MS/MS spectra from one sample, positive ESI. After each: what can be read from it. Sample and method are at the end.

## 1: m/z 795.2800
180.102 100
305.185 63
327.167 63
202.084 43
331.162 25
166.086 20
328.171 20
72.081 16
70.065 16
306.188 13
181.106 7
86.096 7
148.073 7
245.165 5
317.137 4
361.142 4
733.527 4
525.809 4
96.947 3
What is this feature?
Small ions: 86.096 C5H12N+, 72.081 C4H10N+, 70.065 C4H8N+. Possible markers: 70.065 (proline immonium). RT 167 s.

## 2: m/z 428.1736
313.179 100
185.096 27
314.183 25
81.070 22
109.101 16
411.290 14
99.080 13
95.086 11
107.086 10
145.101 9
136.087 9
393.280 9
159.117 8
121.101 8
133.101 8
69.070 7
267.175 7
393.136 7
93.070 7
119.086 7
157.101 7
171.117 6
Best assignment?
Candidate ion formulas, none certain: C23H27ClN3O3+, score 0.08. Small ions: 159.117 C12H15+, 145.101 C11H13+, 136.087 C7H10N3+, 121.101 C9H13+, 109.101 C8H13+, 107.086 C8H11+, 95.086 C7H11+, 81.070 C6H9+. RT 186 s.

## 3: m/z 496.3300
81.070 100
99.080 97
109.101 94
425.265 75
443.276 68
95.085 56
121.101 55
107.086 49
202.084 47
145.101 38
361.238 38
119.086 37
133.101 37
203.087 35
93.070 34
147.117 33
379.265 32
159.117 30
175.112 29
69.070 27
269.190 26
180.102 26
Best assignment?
Candidate ion formulas, none certain: C27H46NO7+, score 0.09. Small ions: 145.101 C11H13+, 133.101 C10H13+, 121.101 C9H13+, 119.086 C9H11+, 109.101 C8H13+, 107.086 C8H11+, 95.085 C7H11+, 81.070 C6H9+. RT 190 s.

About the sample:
Sample origin: Rattus norvegicus
Acquired on: Q Exactive
Sample: material: feces
Dataset: ONR RatStudy
